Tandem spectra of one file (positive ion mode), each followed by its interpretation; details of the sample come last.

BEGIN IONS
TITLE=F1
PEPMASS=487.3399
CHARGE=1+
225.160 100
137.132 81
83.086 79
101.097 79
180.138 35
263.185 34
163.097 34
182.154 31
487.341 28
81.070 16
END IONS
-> Fragments with one fitting formula: 137.132 C10H17+, 101.097 C6H13O+, 83.086 C6H11+, 81.070 C6H9+. No formula scored well. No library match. Retention 4.5 min.

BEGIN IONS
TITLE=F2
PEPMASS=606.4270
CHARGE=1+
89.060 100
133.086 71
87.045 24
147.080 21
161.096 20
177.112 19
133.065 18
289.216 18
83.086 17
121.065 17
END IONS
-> Fragments with one fitting formula: 121.065 C8H9O+, 89.060 C4H9O2+, 87.045 C4H7O2+, 83.086 C6H11+. No formula scored well. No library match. Retention 4.6 min.

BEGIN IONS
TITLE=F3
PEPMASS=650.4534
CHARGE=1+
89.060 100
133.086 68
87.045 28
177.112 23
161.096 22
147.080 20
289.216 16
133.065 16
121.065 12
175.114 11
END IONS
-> Fragments with one fitting formula: 121.065 C8H9O+, 89.060 C4H9O2+, 87.045 C4H7O2+. No formula scored well. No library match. Retention 4.6 min.

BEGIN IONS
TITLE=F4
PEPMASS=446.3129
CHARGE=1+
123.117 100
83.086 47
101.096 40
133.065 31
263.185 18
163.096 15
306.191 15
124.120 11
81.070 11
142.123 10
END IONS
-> Fragments with one fitting formula: 142.123 C8H16NO+, 123.117 C9H15+, 101.096 C6H13O+, 83.086 C6H11+, 81.070 C6H9+. Formula candidates: C23H44NO7+ (score 0.28, explains 83%). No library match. Retention 4.6 min.

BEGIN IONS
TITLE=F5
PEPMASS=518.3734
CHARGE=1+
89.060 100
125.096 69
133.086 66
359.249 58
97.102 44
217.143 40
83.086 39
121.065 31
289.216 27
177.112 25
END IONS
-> Fragments with one fitting formula: 125.096 C8H13O+, 121.065 C8H9O+, 97.102 C7H13+, 89.060 C4H9O2+, 83.086 C6H11+. No formula scored well. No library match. Retention 4.6 min.

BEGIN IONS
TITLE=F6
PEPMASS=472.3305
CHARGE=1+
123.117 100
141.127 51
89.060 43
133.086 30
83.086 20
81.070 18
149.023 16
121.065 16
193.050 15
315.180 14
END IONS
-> Fragments with one fitting formula: 141.127 C9H17O+, 123.117 C9H15+, 121.065 C8H9O+, 89.060 C4H9O2+, 83.086 C6H11+, 81.070 C6H9+. No formula scored well. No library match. Retention 4.6 min.

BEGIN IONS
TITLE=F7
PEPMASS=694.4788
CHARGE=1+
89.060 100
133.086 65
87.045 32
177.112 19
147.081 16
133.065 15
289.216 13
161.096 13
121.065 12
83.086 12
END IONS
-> Fragments with one fitting formula: 121.065 C8H9O+, 89.060 C4H9O2+, 87.045 C4H7O2+, 83.086 C6H11+. No formula scored well. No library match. Retention 4.6 min.

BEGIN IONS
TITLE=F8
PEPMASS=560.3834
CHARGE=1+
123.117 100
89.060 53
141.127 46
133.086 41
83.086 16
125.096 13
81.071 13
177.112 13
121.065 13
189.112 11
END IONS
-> Fragments with one fitting formula: 141.127 C9H17O+, 125.096 C8H13O+, 123.117 C9H15+, 121.065 C8H9O+, 89.060 C4H9O2+, 83.086 C6H11+, 81.071 C6H9+. No formula scored well. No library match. Retention 4.6 min.

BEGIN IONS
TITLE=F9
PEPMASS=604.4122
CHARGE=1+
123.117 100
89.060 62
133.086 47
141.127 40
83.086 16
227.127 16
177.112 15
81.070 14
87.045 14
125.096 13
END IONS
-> Fragments with one fitting formula: 141.127 C9H17O+, 125.096 C8H13O+, 123.117 C9H15+, 89.060 C4H9O2+, 87.045 C4H7O2+, 83.086 C6H11+, 81.070 C6H9+. No formula scored well. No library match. Retention 4.6 min.

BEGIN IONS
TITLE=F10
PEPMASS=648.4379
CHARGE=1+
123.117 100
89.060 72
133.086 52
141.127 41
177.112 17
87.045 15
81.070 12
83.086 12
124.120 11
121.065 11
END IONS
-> Fragments with one fitting formula: 141.127 C9H17O+, 123.117 C9H15+, 121.065 C8H9O+, 89.060 C4H9O2+, 87.045 C4H7O2+, 83.086 C6H11+, 81.070 C6H9+. No formula scored well. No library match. Retention 4.6 min.

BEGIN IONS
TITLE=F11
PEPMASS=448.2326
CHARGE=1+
133.065 100 C9H9O+
83.086 55 C6H11+
101.096 34 C6H13O+
297.133 30 C15H21O6+
134.068 12
163.096 9 C7H15O4+
279.122 7 C15H19O5+
298.136 6
151.075 6 C9H11O2+
127.076 5 C7H11O2+
END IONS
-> Ion C24H34NO7+, likely [M+NH4]+ of C24H30O7; structure open. Retention 4.7 min.

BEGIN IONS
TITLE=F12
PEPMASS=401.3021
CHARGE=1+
137.133 100 C10H17+
197.165 98 C11H21N2O+
198.149 93 C11H20NO2+
283.202 71 C15H27N2O3+
83.086 59 C6H11+
119.107 44 C6H15O2+
341.243 36 C18H33N2O4+
101.097 36 C6H13O+
241.155 32 C12H21N2O3+
180.138 24 C11H18NO+
END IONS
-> Ion C21H41N2O5+, likely [M+H]+ of C21H40N2O5; structure open. This scan alone may not settle the call. Retention 4.7 min.

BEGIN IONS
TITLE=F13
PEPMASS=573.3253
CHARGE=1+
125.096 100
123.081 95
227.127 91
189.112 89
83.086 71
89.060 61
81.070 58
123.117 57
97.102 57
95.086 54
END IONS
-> Formula candidates: C29H49O11+ (score 0.62, explains 92%); C27H50NaO11+ (score 0.33, explains 96%). If C29H49O11+: main product ions: 227.127 C12H19O4+, 189.112 C9H17O4+, 125.096 C8H13O+, 123.117 C9H15+, 123.081 C8H11O+, 97.102 C7H13+, 95.086 C7H11+, 89.060 C4H9O2+, 83.086 C6H11+, 81.070 C6H9+. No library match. Retention 4.7 min.

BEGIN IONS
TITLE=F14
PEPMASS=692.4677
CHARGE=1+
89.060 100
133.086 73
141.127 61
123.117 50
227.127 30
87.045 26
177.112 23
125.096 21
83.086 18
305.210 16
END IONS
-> Fragments with one fitting formula: 141.127 C9H17O+, 125.096 C8H13O+, 123.117 C9H15+, 89.060 C4H9O2+, 87.045 C4H7O2+, 83.086 C6H11+. No formula scored well. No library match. Retention 4.7 min.

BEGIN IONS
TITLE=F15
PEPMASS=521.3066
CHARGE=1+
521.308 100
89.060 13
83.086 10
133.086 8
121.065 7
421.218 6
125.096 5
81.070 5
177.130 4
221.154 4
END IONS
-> Fragments with one fitting formula: 125.096 C8H13O+, 121.065 C8H9O+, 89.060 C4H9O2+, 83.086 C6H11+, 81.070 C6H9+. Formula candidates: C24H45N2O10+ (score 0.34, explains 79%). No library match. Retention 4.7 min.

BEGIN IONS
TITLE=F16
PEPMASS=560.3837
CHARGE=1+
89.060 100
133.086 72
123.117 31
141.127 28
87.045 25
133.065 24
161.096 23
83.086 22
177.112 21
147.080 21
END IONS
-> Fragments with one fitting formula: 123.117 C9H15+, 89.060 C4H9O2+, 87.045 C4H7O2+, 83.086 C6H11+. No formula scored well. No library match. Retention 4.8 min.

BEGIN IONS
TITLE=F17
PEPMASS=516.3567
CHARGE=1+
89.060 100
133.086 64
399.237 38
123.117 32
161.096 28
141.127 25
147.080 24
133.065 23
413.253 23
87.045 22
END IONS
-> Fragments with one fitting formula: 141.127 C9H17O+, 123.117 C9H15+, 89.060 C4H9O2+, 87.045 C4H7O2+. No formula scored well. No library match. Retention 4.8 min.

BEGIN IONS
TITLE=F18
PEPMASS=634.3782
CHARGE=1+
227.128 100 C12H19O4+
189.112 57 C9H17O4+
125.096 57 C8H13O+
89.060 48 C4H9O2+
411.238 48 C22H35O7+
83.086 47 C6H11+
429.249 42 C22H37O8+
241.143 39 C13H21O4+
97.102 37 C7H13+
415.233 31 C21H35O8+
END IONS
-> Tentative composition C31H56NO12+. Retention 5.0 min.

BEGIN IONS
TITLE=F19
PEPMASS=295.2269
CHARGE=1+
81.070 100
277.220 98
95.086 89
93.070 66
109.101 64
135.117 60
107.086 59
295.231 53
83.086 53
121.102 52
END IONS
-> Fragments with one fitting formula: 135.117 C10H15+, 121.102 C9H13+, 109.101 C8H13+, 107.086 C8H11+, 95.086 C7H11+, 93.070 C7H9+, 83.086 C6H11+, 81.070 C6H9+. No formula scored well. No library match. Retention 5.0 min.

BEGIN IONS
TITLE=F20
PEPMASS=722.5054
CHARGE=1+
89.060 100 C4H9O2+
133.086 81
87.045 28 C4H7O2+
177.112 23 C8H17O4+
131.070 10 C6H11O3+
85.102 8 C6H13+
209.117 7 C12H17O3+
175.097 6 C8H15O4+
134.089 5
147.080 5 C10H11O+
END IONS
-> Tentatively CCCCCCCCCc1ccc(OCCOCCOCCOCCOCCOCCOCCOCCOCCOCCOCCO)cc1 or a related isomer (C37H68O12, [M+NH4]+). Class: Phenol ethers. Retention 5.2 min.
Structure candidates for C37H68O12 [M+NH4]+, most likely first: 0.34 CCCCCCCCCc1ccc(OCCOCCOCCOCCOCCOCCOCCOCCOCCOCCOCCO)cc1; 0.09 CCCCCCC(C)(C)c1ccc(OCCOCCOCCOCCOCCOCCOCCOCCOCCOCCOCCO)cc1; 0.04 CCC(C)CCC(CC)c1ccc(OCCOCCOCCOCCOCCOCCOCCOCCOCCOCCOCCO)cc1; 0.53 none of these

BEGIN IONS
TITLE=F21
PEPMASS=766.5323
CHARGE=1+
89.060 100 C4H9O2+
133.086 70
87.045 30 C4H7O2+
177.112 22 C8H17O4+
131.070 11 C6H11O3+
175.097 8 C8H15O4+
85.102 7 C6H13+
209.117 6 C12H17O3+
147.080 5 C10H11O+
83.086 5 C6H11+
END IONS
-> Tentatively CCCCCCCCCc1ccc(OCCOCCOCCOCCOCCOCCOCCOCCOCCOCCOCCOCCO)cc1 or a related isomer (C39H72O13, [M+NH4]+). Retention 5.2 min.
Structure candidates for C39H72O13 [M+NH4]+, most likely first: 0.33 CCCCCCCCCc1ccc(OCCOCCOCCOCCOCCOCCOCCOCCOCCOCCOCCOCCO)cc1; 0.04 CCCCCCC(C)(C)c1ccc(OCCOCCOCCOCCOCCOCCOCCOCCOCCOCCOCCOCCO)cc1; 0.63 none of these

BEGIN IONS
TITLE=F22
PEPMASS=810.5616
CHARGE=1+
89.060 100 C4H9O2+
133.086 73
87.045 37 C4H7O2+
177.112 22 C8H17O4+
131.070 11 C6H11O3+
85.102 8 C6H13+
175.096 8 C8H15O4+
209.117 6 C12H17O3+
291.231 6
134.089 6
END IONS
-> Tentatively CCCCCCCCCc1ccc(OCCOCCOCCOCCOCCOCCOCCOCCOCCOCCOCCOCCOCCO)cc1 or a related isomer (C41H76O14, [M+NH4]+). Retention 5.2 min.
Structure candidates for C41H76O14 [M+NH4]+, most likely first: 0.23 CCCCCCCCCc1ccc(OCCOCCOCCOCCOCCOCCOCCOCCOCCOCCOCCOCCOCCO)cc1; 0.05 CCCCCCC(C)(C)c1ccc(OCCOCCOCCOCCOCCOCCOCCOCCOCCOCCOCCOCCOCCO)cc1; 0.05 CCC(C)CCC(CC)c1ccc(OCCOCCOCCOCCOCCOCCOCCOCCOCCOCCOCCOCCOCCO)cc1; 0.03 CCCCCC(C)(CC)c1ccc(OCCOCCOCCOCCOCCOCCOCCOCCOCCOCCOCCOCCOCCO)cc1; 0.64 none of these

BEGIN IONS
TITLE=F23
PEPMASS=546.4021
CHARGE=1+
89.060 100
133.086 86
177.112 24
209.117 11 C12H17O3+
85.102 10 C6H13+
87.045 10 C4H7O2+
134.089 6
147.080 6 C10H11O+
291.231 5 C19H31O2+
121.065 5 C8H9O+
END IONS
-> Tentatively CCCCCCCCCc1ccc(OCCOCCOCCOCCOCCOCCOCCO)cc1 or a related isomer (C29H52O8, [M+NH4]+). Class: Benzene and substituted derivatives. Retention 5.2 min.
Structure candidates for C29H52O8 [M+NH4]+, most likely first: 0.21 CCCCCCCCCc1ccc(OCCOCCOCCOCCOCCOCCOCCO)cc1; 0.18 CCCCCCC(C)(C)c1ccc(OCCOCCOCCOCCOCCOCCOCCO)cc1; 0.61 none of these

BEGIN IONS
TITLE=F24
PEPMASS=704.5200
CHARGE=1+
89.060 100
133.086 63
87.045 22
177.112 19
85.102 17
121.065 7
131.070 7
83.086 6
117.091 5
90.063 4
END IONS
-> Fragments with one fitting formula: 131.070 C6H11O3+, 121.065 C8H9O+, 117.091 C6H13O2+, 89.060 C4H9O2+, 87.045 C4H7O2+, 85.102 C6H13+, 83.086 C6H11+. No formula scored well. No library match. Retention 5.2 min.

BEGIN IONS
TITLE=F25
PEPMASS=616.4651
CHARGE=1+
89.060 100 C4H9O2+
133.086 65
177.112 20 C8H17O4+
85.102 17 C6H13+
87.045 14 C4H7O2+
90.063 5
117.091 4 C6H13O2+
134.089 4
131.070 4 C6H11O3+
121.065 4 C8H9O+
END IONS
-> Tentatively CCCCCCCCCCOCCOCCOCCOCCOCCOCCOCCOCCOCCOCCO or a related isomer (C30H62O11, [M+NH4]+). Class: Organooxygen compounds. Retention 5.3 min.
Structure candidates for C30H62O11 [M+NH4]+, most likely first: 0.59 CCCCCCCCCCOCCOCCOCCOCCOCCOCCOCCOCCOCCOCCO; 0.41 none of these

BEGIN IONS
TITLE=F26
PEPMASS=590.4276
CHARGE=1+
89.060 100
133.086 82
177.112 22
87.045 19 C4H7O2+
85.102 16 C6H13+
291.231 15 C19H31O2+
209.117 14 C12H17O3+
147.080 8 C10H11O+
121.065 8 C8H9O+
247.206 7 C17H27O+
END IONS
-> Tentatively CCCCCCCCCc1ccc(OCCOCCOCCOCCOCCOCCOCCOCCO)cc1 or a related isomer (C31H56O9, [M+NH4]+). Class: Phenol ethers. Retention 5.3 min.
Structure candidates for C31H56O9 [M+NH4]+, most likely first: 0.30 CCCCCCCCCc1ccc(OCCOCCOCCOCCOCCOCCOCCOCCO)cc1; 0.20 CCCCCCC(C)(C)c1ccc(OCCOCCOCCOCCOCCOCCOCCOCCO)cc1; 0.50 none of these

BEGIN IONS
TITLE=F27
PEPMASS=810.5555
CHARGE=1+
89.060 100 C4H9O2+
133.086 63
87.045 30 C4H7O2+
291.232 24 C19H31O2+
247.205 21 C17H27O+
85.102 19 C6H13+
177.112 18 C8H17O4+
121.065 12 C8H9O+
131.070 11 C6H11O3+
147.080 8 C10H11O+
END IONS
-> Tentatively CCCCCCCCCc1ccc(OCCOCCOCCOCCOCCOCCOCCOCCOCCOCCOCCOCCOCCO)cc1 or a related isomer (C41H76O14, [M+NH4]+). Class: Phenol ethers. Retention 5.4 min.
Structure candidates for C41H76O14 [M+NH4]+, most likely first: 0.23 CCCCCCCCCc1ccc(OCCOCCOCCOCCOCCOCCOCCOCCOCCOCCOCCOCCOCCO)cc1; 0.05 CCCCCCC(C)(C)c1ccc(OCCOCCOCCOCCOCCOCCOCCOCCOCCOCCOCCOCCOCCO)cc1; 0.05 CCC(C)CCC(CC)c1ccc(OCCOCCOCCOCCOCCOCCOCCOCCOCCOCCOCCOCCOCCO)cc1; 0.03 CCCCCC(C)(CC)c1ccc(OCCOCCOCCOCCOCCOCCOCCOCCOCCOCCOCCOCCOCCO)cc1; 0.64 none of these

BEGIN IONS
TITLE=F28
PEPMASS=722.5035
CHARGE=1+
89.060 100 C4H9O2+
133.086 67
291.231 28 C19H31O2+
87.045 24 C4H7O2+
247.205 24 C17H27O+
85.102 20 C6H13+
177.112 18 C8H17O4+
121.065 14 C8H9O+
147.080 10 C10H11O+
131.070 9 C6H11O3+
END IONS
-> Tentatively CCCCCCCCCc1ccc(OCCOCCOCCOCCOCCOCCOCCOCCOCCOCCOCCO)cc1 or a related isomer (C37H68O12, [M+NH4]+). Class: Phenol ethers. Retention 5.4 min.
Structure candidates for C37H68O12 [M+NH4]+, most likely first: 0.34 CCCCCCCCCc1ccc(OCCOCCOCCOCCOCCOCCOCCOCCOCCOCCOCCO)cc1; 0.09 CCCCCCC(C)(C)c1ccc(OCCOCCOCCOCCOCCOCCOCCOCCOCCOCCOCCO)cc1; 0.04 CCC(C)CCC(CC)c1ccc(OCCOCCOCCOCCOCCOCCOCCOCCOCCOCCOCCO)cc1; 0.53 none of these

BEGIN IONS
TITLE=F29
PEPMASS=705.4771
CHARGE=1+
89.060 100 C4H9O2+
133.086 61
87.045 27 C4H7O2+
291.231 23 C19H31O2+
247.206 20 C17H27O+
85.102 18 C6H13+
121.065 17 C8H9O+
177.112 14 C8H17O4+
147.080 9 C10H11O+
131.070 8 C6H11O3+
END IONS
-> Tentatively CCCCCCCCCc1ccc(OCCOCCOCCOCCOCCOCCOCCOCCOCCOCCOCCO)cc1 or a related isomer (C37H68O12, [M+H]+). Class: Phenol ethers. Retention 5.4 min.
Structure candidates for C37H68O12 [M+H]+, most likely first: 0.38 CCCCCCCCCc1ccc(OCCOCCOCCOCCOCCOCCOCCOCCOCCOCCOCCO)cc1; 0.04 CCCCCCC(C)(C)c1ccc(OCCOCCOCCOCCOCCOCCOCCOCCOCCOCCOCCO)cc1; 0.03 CCC(C)CCC(CC)c1ccc(OCCOCCOCCOCCOCCOCCOCCOCCOCCOCCOCCO)cc1; 0.55 none of these

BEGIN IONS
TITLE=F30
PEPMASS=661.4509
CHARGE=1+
89.060 100 C4H9O2+
133.086 63
291.232 25 C19H31O2+
87.045 23 C4H7O2+
247.205 22 C17H27O+
121.065 20 C8H9O+
85.102 20 C6H13+
177.112 14 C8H17O4+
147.080 10 C10H11O+
165.091 10 C10H13O2+
END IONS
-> Tentatively CCCCCCCCCc1ccc(OCCOCCOCCOCCOCCOCCOCCOCCOCCOCCO)cc1 or a related isomer (C35H64O11, [M+H]+). Class: Phenol ethers. Retention 5.4 min.
Structure candidates for C35H64O11 [M+H]+, most likely first: 0.28 CCCCCCCCCc1ccc(OCCOCCOCCOCCOCCOCCOCCOCCOCCOCCO)cc1; 0.07 CC(C)C(C)CC(C)(C)c1ccc(OCCOCCOCCOCCOCCOCCOCCOCCOCCOCCO)cc1; 0.03 CCCCCCC(C)(C)c1ccc(OCCOCCOCCOCCOCCOCCOCCOCCOCCOCCO)cc1; 0.03 CCC(C)CCC(CC)c1ccc(OCCOCCOCCOCCOCCOCCOCCOCCOCCOCCO)cc1; 0.03 CC(C)CCCCCCc1ccc(OCCOCCOCCOCCOCCOCCOCCOCCOCCOCCO)cc1; 0.56 none of these

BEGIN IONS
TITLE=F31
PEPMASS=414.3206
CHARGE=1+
271.154 100 C14H23O5+
121.065 72 C8H9O+
89.060 54
165.091 46 C10H13O2+
133.086 29
85.102 23 C6H13+
272.157 20
209.117 12 C12H17O3+
397.295 7 C23H41O5+
93.070 7 C7H9+
END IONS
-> Ion C23H44NO5+, likely [M+NH4]+ of C23H40O5; structure open. Retention 5.5 min.
Structure candidates for C23H40O5 [M+NH4]+, most likely first: 0.30 CCCCCCC(C)(C)c1ccc(OCCOCCOCCOCCO)cc1; 0.70 none of these

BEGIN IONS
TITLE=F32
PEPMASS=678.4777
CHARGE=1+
89.060 100 C4H9O2+
133.086 65
291.232 26 C19H31O2+
87.045 21 C4H7O2+
177.112 20 C8H17O4+
247.206 18 C17H27O+
121.065 18 C8H9O+
85.102 17 C6H13+
147.080 11 C10H11O+
165.091 10 C10H13O2+
END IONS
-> Tentatively CCCCCCCCCc1ccc(OCCOCCOCCOCCOCCOCCOCCOCCOCCOCCO)cc1 or a related isomer (C35H64O11, [M+NH4]+). Class: Phenol ethers. Retention 5.5 min.
Structure candidates for C35H64O11 [M+NH4]+, most likely first: 0.18 CCCCCCCCCc1ccc(OCCOCCOCCOCCOCCOCCOCCOCCOCCOCCO)cc1; 0.14 CCCCCCC(C)(C)c1ccc(OCCOCCOCCOCCOCCOCCOCCOCCOCCOCCO)cc1; 0.06 CC(C)CC(C)CC(C)c1ccc(OCCOCCOCCOCCOCCOCCOCCOCCOCCOCCO)cc1; 0.62 none of these

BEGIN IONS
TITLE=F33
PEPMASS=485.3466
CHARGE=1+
89.060 100
121.065 63 C8H9O+
133.086 62
165.091 38 C10H13O2+
291.232 25 C19H31O2+
85.102 19 C6H13+
247.206 19 C17H27O+
359.206 15 C18H31O7+
209.117 14 C12H17O3+
147.081 14 C10H11O+
END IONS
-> Tentatively CCCCCCCCCc1ccc(OCCOCCOCCOCCOCCOCCO)cc1 or a related isomer (C27H48O7, [M+H]+). Class: Benzene and substituted derivatives. Retention 5.5 min.
Structure candidates for C27H48O7 [M+H]+, most likely first: 0.12 CCCCCCCCCc1ccc(OCCOCCOCCOCCOCCOCCO)cc1; 0.12 CCCCCCC(C)(C)c1ccc(OCCOCCOCCOCCOCCOCCO)cc1; 0.76 none of these

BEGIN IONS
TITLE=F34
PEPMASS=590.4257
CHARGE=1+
89.060 100
133.086 71
291.232 34 C19H31O2+
121.065 29 C8H9O+
177.112 23
247.206 21 C17H27O+
165.091 19 C10H13O2+
85.102 18 C6H13+
87.045 14 C4H7O2+
573.399 14 C31H57O9+
END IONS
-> Tentatively CCCCCCCCCc1ccc(OCCOCCOCCOCCOCCOCCOCCOCCO)cc1 or a related isomer (C31H56O9, [M+NH4]+). Class: Phenol ethers. Retention 5.5 min.
Structure candidates for C31H56O9 [M+NH4]+, most likely first: 0.30 CCCCCCCCCc1ccc(OCCOCCOCCOCCOCCOCCOCCOCCO)cc1; 0.20 CCCCCCC(C)(C)c1ccc(OCCOCCOCCOCCOCCOCCOCCOCCO)cc1; 0.50 none of these

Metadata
Listed for the study as a whole: Homo sapiens, environmental samples
Mass spectrometer: Orbitrap (Q-Exactive)
Study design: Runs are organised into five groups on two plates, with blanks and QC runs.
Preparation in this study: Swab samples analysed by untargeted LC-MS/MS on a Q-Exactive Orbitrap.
Run details: material: swab
Repository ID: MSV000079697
